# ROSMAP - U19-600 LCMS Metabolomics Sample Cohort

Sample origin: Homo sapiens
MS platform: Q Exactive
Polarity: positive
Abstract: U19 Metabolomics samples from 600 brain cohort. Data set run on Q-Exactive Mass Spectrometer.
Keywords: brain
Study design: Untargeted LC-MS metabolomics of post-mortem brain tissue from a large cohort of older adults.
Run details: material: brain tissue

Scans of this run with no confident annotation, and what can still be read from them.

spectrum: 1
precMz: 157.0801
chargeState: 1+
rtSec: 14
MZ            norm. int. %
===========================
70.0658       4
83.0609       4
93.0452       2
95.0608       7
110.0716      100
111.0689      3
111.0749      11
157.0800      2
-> Likely histidine, NC(Cc1c[nH]cn1)C(=O)O (C6H9N3O2, [M+H]+). Class: Carboxylic acids and derivatives. What was isolated is the M+1 isotope of that ion.

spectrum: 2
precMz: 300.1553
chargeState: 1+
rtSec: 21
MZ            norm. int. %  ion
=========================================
70.0658       100           C4H8N+
86.0969       18            C5H12N+
116.0708      75            C5H10NO2+ (C8H12N2O3 lost)
126.0551      18            C6H8NO2+ (C7H14N2O3 lost)
157.0970      37            C7H13N2O2+ (C6H9NO3 lost)
168.0652      17            C8H10NO3+ (C5H12N2O2 lost)
168.1131      64            C8H14N3O+ (C5H8O4 lost)
185.0923      38            C8H13N2O3+ (C5H9NO2 lost)
202.1072      59            C9H16NO4+ (C4H6N2O lost)
203.1026      22            C8H15N2O4+ (C5H7NO lost)
-> Ion formula probably C13H22N3O5+.
Chance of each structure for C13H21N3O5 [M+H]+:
Pro-Ser-Pro, O=C(NC(CO)C(=O)N1CCCC1C(=O)O)C1CCCN1 0.32
Ser-Pro-Pro, NC(CO)C(=O)N1CCCC1C(=O)N1CCCC1C(=O)O 0.06
not listed 0.62

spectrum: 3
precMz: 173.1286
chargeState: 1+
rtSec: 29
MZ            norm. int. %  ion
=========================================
72.0815       27            C4H10N+ (C4H7NO2 lost)
97.0653       33            C6H9O+ (C2H8N2O lost)
100.1125      22            C6H14N+ (C2H3NO2 lost)
111.0808      21            C7H11O+ (CH6N2O lost)
114.0917      100           C6H12NO+ (C2H5NO lost)
115.0757      27            C6H11O2+ (C2H6N2 lost)
128.1073      19            C7H14NO+ (CH3NO lost)
128.9510      27
131.1181      47            C6H15N2O+ (C2H2O lost)
139.0754      26
-> [M+H]+ of C8H16N2O2; best candidate, uncertain: N-(4-acetamidobutyl)acetamide, CC(=O)NCCCCNC(C)=O.
Chance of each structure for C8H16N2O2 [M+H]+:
N-(4-acetamidobutyl)acetamide, CC(=O)NCCCCNC(C)=O 0.55
not listed 0.45

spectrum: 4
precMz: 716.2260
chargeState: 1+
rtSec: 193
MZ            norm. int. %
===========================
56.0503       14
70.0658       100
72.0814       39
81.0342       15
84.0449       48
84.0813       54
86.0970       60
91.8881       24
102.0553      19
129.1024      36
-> Low-mass fragments fit 129.1024 C6H13N2O+, 102.0553 C4H8NO2+, 86.0970 C5H12N+, 84.0813 C5H10N+, 84.0449 C4H6NO+, 72.0814 C4H10N+. Possible markers: 86.0970 (leucine or isoleucine immonium), 84.0813 (lysine or pipecolate immonium), 84.0449 (glutamate or glutamine fragment).

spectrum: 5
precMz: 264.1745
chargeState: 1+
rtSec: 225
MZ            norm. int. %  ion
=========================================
91.0547       83            C7H7+ benzyl/tropylium
105.0702      69            C8H9+ (C11H13N lost)
117.0701      61            C9H9+ (C10H13N lost)
155.0854      19            C12H11+ (C7H11N lost)
191.0854      27            C15H11+ (C4H11N lost)
205.1013      13            C16H13+ from *C=C1c2ccccc2CCc2ccccc21
218.1088      15            C17H14+•
233.1323      99            C18H17+ (CH5N lost)
234.1357      22
264.1744      100           precursor
-> Likely Nortriptyline, CNCCC=C1c2ccccc2CCc2ccccc21 (C19H21N, [M+H]+).
Chance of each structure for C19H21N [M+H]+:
Nortriptyline, CNCCC=C1c2ccccc2CCc2ccccc21 0.75
not listed 0.25

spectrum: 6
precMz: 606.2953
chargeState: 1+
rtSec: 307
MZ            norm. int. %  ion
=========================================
86.0971       14            C5H12N+
91.8882       7
104.1074      100           C5H14NO+
145.1175      7
238.1059      9
305.7573      10
342.6752      7
418.4254      8
526.4984      8
597.0129      9
-> A weak lead: LPC 22:6, C30H50NO7P, [M+K]+. Another ion of the same compound would help confirm this.
